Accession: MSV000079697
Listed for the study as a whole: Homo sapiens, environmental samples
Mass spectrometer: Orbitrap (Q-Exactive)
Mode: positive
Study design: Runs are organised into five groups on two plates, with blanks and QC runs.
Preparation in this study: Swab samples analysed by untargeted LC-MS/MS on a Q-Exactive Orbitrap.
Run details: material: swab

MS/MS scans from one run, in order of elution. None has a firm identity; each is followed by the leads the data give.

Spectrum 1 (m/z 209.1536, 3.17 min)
93.070 Th / 21 (C7H9+)
99.044 Th / 23 (C5H7O2+)
105.034 Th / 31 (C7H5O+)
107.086 Th / 25 (C8H11+)
133.101 Th / 21
149.060 Th / 83
151.112 Th / 20 (C10H15O+ (C3H6O lost))
153.091 Th / 29 (C9H13O2+ (C4H8 lost))
165.127 Th / 100 (C11H17O+ (C2H4O lost))
209.153 Th / 60 (C13H21O2+ (precursor))
-> Likely formula C13H20O2 ([M+H]+, ion C13H21O2+). Confidence 0.86.

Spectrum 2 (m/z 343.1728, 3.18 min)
81.070 Th / 6 (C6H9+)
83.086 Th / 7 (C6H11+)
95.086 Th / 10 (C7H11+)
99.044 Th / 6 (C5H7O2+)
109.065 Th / 6 (C7H9O+)
111.081 Th / 6 (C7H11O+)
137.060 Th / 10 (C8H9O2+)
181.049 Th / 100 (C9H9O4+)
182.053 Th / 12
343.173 Th / 34 (C15H28NaO7+ (precursor))
-> Tentative composition C15H28NaO7+. Another ion of the same compound would help confirm this. Confidence 0.57.

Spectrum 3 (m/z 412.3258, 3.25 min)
89.060 Th / 14 (C4H9O2+)
95.049 Th / 15 (C6H7O+)
99.044 Th / 17 (C5H7O2+)
107.086 Th / 17 (C8H11+)
109.065 Th / 16 (C7H9O+)
117.091 Th / 100 (C6H13O2+)
123.080 Th / 18 (C8H11O+)
125.096 Th / 26
175.133 Th / 43 (C9H19O3+)
367.269 Th / 40 (C18H39O7+ (C2H7N lost))
-> Tentative composition C20H46NO7+. Confidence 0.56.
Chance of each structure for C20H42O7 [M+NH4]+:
CCOCC(C)OCC(C)OCC(C)OCC(C)OCC(C)OCC(C)O (21%)
CCOC(C)COC(C)COC(C)COC(C)COC(C)COC(C)CO (9%)
none of these (70%)

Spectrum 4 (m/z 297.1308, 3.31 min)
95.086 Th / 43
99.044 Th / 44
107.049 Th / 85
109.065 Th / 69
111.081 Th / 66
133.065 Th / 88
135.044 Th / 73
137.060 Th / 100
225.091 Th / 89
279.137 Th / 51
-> Small ions: 111.081 C7H11O+, 109.065 C7H9O+, 107.049 C7H7O+, 99.044 C5H7O2+, 95.086 C7H11+. Formula: undetermined. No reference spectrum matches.

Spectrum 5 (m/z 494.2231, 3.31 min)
89.060 Th / 18 (C4H9O2+)
101.060 Th / 25 (C5H9O2+)
111.044 Th / 43 (C6H7O2+)
129.055 Th / 31 (C6H9O3+)
147.065 Th / 14 (C6H11O4+)
185.081 Th / 100 (C9H13O4+)
203.091 Th / 70 (C9H15O5+)
313.128 Th / 21 (C15H21O7+)
331.138 Th / 97 (C15H23O8+)
332.142 Th / 20
-> [M+NH4]+ of C21H32O12; best candidate, uncertain: O=C(O)CCCCC(=O)OCC(COC(=O)CCCCC(=O)O)OC(=O)CCCCC(=O)O. Confidence 0.69.
Chance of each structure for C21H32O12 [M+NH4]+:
O=C(O)CCCCC(=O)OCC(COC(=O)CCCCC(=O)O)OC(=O)CCCCC(=O)O (69%)
none of these (31%)

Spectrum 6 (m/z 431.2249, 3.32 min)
89.060 Th / 6 (C4H9O2+)
99.044 Th / 4 (C5H7O2+)
107.049 Th / 4 (C7H7O+)
107.086 Th / 3 (C8H11+)
123.080 Th / 4 (C8H11O+)
125.096 Th / 5
133.086 Th / 3
227.127 Th / 5 (C12H19O4+)
245.142 Th / 4
431.224 Th / 100 (C19H36NaO9+ (precursor))
-> Tentative composition C19H36NaO9+. Another ion of the same compound would help confirm this. Confidence 0.66.

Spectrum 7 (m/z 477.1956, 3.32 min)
101.060 Th / 33 (C5H9O2+)
111.044 Th / 52 (C6H7O2+)
129.055 Th / 35 (C6H9O3+)
147.065 Th / 15 (C6H11O4+)
185.081 Th / 100 (C9H13O4+)
203.091 Th / 65 (C9H15O5+)
281.153 Th / 13 (C19H21O2+)
313.128 Th / 17 (C15H21O7+)
331.138 Th / 76 (C15H23O8+)
332.142 Th / 17
-> [M+H]+ of C21H32O12; best candidate, uncertain: O=C(O)CCCCC(=O)OCC(COC(=O)CCCCC(=O)O)OC(=O)CCCCC(=O)O. Confidence 0.69.
Chance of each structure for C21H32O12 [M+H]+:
O=C(O)CCCCC(=O)OCC(COC(=O)CCCCC(=O)O)OC(=O)CCCCC(=O)O (69%)
none of these (31%)

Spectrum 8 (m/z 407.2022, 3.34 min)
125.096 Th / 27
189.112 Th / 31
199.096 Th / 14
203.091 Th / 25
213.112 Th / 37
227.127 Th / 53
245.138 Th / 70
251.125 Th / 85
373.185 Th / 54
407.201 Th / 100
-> Formula: undetermined. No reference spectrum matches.
